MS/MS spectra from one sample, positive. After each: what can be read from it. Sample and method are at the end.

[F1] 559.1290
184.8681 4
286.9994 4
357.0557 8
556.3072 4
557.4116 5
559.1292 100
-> Ion formula probably C26H25ClN6NaO3S+. A better scan would help confirm this. RT = 373 s

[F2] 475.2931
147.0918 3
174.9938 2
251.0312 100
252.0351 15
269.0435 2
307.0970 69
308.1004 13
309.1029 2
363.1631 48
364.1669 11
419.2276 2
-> Ion formula probably C26H35N8O+. Another ion of the same compound would help confirm this. Much of the strong signal is not assigned to this ion. RT = 341 s

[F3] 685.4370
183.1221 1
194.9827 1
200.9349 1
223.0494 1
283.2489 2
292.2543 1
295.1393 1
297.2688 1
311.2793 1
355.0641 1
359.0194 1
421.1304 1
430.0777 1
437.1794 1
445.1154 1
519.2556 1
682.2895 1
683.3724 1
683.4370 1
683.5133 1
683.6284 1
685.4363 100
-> The ion is C42H63NaO4P+. Another ion of the same compound would help confirm this. RT = 416 s

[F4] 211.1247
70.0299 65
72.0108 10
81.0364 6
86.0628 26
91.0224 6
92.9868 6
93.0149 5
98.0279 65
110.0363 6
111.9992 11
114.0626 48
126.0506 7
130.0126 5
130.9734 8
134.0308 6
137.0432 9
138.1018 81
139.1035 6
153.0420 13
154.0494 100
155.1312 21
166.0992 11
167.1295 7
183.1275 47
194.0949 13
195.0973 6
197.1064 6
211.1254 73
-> No formula scored well. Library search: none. RT = 232 s

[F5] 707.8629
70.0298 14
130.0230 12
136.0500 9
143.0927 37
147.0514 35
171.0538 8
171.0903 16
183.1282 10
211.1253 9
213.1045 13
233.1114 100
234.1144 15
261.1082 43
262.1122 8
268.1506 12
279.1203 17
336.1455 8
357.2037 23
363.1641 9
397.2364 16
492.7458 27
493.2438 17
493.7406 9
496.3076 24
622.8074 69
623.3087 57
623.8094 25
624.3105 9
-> By mass alone: 143.0927 C5H11N4O+, 136.0500 C6H6N3O+. No formula scored well. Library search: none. RT = 168 s

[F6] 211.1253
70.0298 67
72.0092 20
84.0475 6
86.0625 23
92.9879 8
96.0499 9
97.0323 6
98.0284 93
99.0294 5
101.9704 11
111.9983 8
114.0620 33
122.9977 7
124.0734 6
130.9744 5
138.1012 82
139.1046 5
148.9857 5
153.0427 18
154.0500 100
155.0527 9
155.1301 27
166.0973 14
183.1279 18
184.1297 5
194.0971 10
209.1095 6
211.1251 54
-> No formula scored well. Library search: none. RT = 268 s

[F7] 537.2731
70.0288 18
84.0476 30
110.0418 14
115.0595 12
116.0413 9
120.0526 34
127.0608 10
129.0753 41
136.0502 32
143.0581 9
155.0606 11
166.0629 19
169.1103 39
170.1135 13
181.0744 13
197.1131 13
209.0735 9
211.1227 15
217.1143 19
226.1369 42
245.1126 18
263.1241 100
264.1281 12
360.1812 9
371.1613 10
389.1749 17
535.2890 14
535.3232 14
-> By mass alone: 155.0606 C10H7N2+, 70.0288 C3H4NO+. No formula scored well. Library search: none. RT = 260 s

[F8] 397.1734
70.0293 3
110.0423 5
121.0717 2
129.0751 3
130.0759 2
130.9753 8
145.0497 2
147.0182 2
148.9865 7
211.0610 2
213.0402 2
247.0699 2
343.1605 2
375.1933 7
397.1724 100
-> Ion formula probably C20H26N2NaO5+. A better scan would help confirm this. RT = 276 s

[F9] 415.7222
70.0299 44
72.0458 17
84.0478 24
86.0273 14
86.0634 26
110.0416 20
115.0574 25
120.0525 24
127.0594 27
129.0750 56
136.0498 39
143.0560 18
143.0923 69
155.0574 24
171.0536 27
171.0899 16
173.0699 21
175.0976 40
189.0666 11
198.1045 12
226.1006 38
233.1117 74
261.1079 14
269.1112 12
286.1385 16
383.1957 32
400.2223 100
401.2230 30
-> By mass alone: 143.0923 C5H11N4O+. No formula scored well. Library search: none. RT = 143 s

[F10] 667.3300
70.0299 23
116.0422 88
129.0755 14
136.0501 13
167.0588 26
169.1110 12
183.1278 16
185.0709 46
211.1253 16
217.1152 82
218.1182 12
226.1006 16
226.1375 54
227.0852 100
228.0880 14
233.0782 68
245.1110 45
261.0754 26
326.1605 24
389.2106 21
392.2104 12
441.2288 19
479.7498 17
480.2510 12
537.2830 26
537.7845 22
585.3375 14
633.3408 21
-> Losses from the precursor: H2S to 633.3408. By mass alone: 136.0501 C6H6N3O+. No formula scored well. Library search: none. RT = 185 s

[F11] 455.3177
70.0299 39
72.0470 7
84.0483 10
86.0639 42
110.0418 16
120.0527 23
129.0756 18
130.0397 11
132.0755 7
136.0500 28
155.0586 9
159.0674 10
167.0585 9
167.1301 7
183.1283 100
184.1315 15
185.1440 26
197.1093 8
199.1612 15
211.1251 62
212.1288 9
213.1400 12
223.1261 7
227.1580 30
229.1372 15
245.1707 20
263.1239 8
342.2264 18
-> By mass alone: 136.0500 C6H6N3O+, 130.0397 C7H4N3+. No formula scored well. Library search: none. RT = 197 s

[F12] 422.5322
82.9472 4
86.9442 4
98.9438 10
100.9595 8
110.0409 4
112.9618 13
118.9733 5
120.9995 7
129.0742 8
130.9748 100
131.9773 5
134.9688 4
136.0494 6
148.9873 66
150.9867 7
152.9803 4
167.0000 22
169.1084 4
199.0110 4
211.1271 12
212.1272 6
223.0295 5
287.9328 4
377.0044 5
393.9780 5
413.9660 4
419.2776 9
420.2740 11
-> Likely inorganic or metal-containing ion. RT = 289 s

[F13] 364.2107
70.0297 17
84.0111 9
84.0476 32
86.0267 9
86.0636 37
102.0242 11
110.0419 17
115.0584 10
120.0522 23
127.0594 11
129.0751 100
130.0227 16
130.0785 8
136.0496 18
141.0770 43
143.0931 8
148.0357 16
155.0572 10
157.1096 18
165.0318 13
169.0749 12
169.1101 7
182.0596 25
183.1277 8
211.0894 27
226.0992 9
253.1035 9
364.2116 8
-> By mass alone: 143.0931 C5H11N4O+, 141.0770 C5H9N4O+. No formula scored well. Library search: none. RT = 138 s

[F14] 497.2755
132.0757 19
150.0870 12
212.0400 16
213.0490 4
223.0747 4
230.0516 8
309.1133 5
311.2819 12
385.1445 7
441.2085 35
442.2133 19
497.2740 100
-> Ion formula probably C26H34N8NaO+. A better scan would help confirm this. RT = 343 s

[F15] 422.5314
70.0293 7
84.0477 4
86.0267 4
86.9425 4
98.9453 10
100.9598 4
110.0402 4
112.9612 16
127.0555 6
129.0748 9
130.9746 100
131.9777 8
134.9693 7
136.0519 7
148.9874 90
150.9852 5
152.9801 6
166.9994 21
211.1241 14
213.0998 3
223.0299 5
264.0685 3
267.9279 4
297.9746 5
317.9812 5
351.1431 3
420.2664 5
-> Likely inorganic or metal-containing ion. RT = 260 s

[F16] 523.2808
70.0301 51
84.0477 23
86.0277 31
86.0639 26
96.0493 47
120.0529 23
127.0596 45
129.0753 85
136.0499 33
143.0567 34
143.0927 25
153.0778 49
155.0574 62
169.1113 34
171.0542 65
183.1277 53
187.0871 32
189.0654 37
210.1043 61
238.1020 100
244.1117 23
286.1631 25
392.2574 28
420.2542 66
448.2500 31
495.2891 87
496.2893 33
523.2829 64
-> By mass alone: 143.0927 C5H11N4O+. No formula scored well. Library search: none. RT = 135 s

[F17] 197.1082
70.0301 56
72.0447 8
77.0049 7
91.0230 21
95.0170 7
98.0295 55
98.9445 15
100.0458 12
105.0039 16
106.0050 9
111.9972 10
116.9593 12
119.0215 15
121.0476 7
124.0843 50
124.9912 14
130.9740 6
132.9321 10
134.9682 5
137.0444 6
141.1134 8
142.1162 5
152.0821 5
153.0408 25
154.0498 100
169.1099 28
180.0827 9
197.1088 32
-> No formula scored well. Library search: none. RT = 282 s

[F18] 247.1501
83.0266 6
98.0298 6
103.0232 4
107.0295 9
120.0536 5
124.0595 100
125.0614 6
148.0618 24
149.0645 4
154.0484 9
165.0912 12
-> No formula scored well. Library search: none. RT = 387 s

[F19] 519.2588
195.0725 3 C4H11N4O5+
251.0309 5 C13H8NaO4+
307.0927 6 C15H14N3NaO3+•
311.2823 3
363.1644 11 C15H24N4NaO5+
365.1715 3
517.3615 3
519.2568 100 C27H36N4NaO5+ precursor
-> Ion formula probably C27H36N4NaO5+. Another ion of the same compound would help confirm this. RT = 350 s

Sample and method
Sample origin: Staphylococcus sp.
Acquired on: impact HD
This injection: medium: TSB; material: culture extract of skin isolate; extract: SPE HLB, 100% MeOH elution; setting: human skin isolate
Data set: Human Skin Microbiome Isolates
Repository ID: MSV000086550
